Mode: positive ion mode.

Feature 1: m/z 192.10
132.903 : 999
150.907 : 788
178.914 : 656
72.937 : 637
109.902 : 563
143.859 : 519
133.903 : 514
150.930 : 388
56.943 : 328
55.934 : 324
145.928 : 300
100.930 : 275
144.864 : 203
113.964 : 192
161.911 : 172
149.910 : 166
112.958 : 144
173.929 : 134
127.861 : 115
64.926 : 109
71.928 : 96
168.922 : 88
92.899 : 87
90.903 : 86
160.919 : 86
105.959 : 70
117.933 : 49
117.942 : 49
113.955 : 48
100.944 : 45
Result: Reads as inorganic or metal-containing ion. A better scan would help confirm this. Estimated probability 0.78. Elutes at 19.7 min.

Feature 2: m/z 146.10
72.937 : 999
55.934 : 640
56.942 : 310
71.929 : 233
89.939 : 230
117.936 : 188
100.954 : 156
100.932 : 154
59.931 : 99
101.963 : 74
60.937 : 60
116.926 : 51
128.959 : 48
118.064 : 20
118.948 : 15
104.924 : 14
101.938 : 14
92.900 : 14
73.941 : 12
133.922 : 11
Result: Reads as inorganic or metal-containing ion. Estimated probability 0.80. Elutes at 19.7 min.

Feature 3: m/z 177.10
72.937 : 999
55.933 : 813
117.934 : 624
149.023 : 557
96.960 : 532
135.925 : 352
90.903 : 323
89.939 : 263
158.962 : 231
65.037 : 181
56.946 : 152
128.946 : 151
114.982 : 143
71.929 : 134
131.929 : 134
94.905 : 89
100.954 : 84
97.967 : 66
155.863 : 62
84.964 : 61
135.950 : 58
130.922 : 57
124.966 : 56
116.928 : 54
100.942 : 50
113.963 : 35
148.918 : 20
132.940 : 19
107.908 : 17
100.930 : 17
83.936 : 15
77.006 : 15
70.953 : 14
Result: Reads as inorganic or metal-containing ion. Estimated probability 0.80. Elutes at 19.7 min.

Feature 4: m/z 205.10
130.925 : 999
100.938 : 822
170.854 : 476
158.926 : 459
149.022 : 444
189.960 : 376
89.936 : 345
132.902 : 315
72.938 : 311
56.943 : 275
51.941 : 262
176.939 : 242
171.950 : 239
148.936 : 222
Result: Reads as inorganic or metal-containing ion. A better scan would help confirm this. Estimated probability 0.78. Elutes at 19.7 min.

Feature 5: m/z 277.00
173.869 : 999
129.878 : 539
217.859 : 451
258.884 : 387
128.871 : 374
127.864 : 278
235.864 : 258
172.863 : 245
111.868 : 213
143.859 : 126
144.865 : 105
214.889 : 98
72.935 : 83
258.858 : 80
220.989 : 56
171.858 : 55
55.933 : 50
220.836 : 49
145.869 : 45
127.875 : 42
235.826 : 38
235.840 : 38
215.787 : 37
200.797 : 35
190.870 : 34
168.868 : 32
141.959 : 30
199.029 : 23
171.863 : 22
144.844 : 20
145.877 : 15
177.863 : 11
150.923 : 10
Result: Reads as inorganic or metal-containing ion. Estimated probability 0.80. Elutes at 19.7 min.

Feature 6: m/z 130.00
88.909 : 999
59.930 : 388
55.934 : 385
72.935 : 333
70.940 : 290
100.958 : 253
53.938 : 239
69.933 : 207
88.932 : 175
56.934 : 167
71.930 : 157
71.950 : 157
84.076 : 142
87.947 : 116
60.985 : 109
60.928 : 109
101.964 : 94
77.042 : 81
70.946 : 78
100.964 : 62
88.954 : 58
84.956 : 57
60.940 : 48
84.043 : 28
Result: Reads as inorganic or metal-containing ion. Estimated probability 0.80. Elutes at 19.7 min.

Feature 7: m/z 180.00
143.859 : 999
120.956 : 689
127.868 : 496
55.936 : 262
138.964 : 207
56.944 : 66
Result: Reads as inorganic or metal-containing ion. Estimated probability 0.80. Elutes at 19.7 min.

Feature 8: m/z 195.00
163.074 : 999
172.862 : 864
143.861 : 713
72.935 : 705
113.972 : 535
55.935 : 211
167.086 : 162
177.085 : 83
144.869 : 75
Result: Reads as inorganic or metal-containing ion. Estimated probability 0.80. Elutes at 19.7 min.

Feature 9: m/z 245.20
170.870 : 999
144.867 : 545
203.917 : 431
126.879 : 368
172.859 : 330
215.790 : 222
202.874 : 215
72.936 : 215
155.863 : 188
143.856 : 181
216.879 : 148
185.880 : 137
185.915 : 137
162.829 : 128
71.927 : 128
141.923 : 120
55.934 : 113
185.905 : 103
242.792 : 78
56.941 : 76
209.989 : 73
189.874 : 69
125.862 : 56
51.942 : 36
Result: Reads as inorganic or metal-containing ion. Estimated probability 0.80. Elutes at 19.7 min.

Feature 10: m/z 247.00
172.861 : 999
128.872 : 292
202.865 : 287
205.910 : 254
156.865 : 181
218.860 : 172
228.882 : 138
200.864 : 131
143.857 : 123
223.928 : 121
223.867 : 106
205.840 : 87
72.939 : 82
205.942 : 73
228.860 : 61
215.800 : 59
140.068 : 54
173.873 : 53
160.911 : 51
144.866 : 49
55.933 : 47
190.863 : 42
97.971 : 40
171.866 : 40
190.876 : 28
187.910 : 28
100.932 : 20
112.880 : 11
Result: Reads as inorganic or metal-containing ion. A better scan would help confirm this. Estimated probability 0.78. Elutes at 19.7 min.

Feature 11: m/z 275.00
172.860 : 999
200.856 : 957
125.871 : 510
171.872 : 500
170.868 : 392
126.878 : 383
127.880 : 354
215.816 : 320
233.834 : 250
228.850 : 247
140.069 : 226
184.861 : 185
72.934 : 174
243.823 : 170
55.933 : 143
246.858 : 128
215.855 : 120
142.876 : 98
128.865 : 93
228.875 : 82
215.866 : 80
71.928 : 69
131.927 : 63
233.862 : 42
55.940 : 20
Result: Reads as inorganic or metal-containing ion. Estimated probability 0.80. Elutes at 19.7 min.

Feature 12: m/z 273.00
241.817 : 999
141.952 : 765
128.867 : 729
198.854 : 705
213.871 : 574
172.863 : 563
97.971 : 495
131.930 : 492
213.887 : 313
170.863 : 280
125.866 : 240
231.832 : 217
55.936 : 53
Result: Reads as inorganic or metal-containing ion. A better scan would help confirm this. Estimated probability 0.78. Elutes at 19.7 min.

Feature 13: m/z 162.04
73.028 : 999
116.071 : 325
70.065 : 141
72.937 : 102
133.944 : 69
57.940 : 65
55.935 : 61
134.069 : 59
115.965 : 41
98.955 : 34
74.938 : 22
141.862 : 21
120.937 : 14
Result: No confident match or formula. Elutes at 19.7 min.

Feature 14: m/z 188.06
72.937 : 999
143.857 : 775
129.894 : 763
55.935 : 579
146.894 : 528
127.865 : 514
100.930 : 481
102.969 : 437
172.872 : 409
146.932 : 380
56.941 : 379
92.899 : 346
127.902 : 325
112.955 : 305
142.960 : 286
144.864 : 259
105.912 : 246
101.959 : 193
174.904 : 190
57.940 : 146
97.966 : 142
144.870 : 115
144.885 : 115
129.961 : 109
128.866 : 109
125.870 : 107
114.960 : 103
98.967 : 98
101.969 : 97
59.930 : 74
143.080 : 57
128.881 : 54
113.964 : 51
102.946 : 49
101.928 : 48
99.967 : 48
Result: Reads as inorganic or metal-containing ion. A better scan would help confirm this. Estimated probability 0.78. Elutes at 19.7 min.

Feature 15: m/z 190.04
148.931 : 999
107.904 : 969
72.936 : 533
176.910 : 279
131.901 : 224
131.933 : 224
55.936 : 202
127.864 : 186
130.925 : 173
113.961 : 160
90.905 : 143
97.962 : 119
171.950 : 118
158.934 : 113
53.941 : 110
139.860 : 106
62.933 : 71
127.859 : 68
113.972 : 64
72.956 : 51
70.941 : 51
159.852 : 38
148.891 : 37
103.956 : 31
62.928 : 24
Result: Reads as inorganic or metal-containing ion. Estimated probability 0.80. Elutes at 19.7 min.

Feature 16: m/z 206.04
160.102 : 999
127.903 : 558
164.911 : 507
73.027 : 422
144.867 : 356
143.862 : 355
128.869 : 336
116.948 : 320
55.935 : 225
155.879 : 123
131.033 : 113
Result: Reads as inorganic or metal-containing ion. A better scan would help confirm this. Estimated probability 0.78. Elutes at 19.7 min.

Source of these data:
Mass spectrometer: ABI Sciex 5600 TripleTOF
Run type: standard
Sample: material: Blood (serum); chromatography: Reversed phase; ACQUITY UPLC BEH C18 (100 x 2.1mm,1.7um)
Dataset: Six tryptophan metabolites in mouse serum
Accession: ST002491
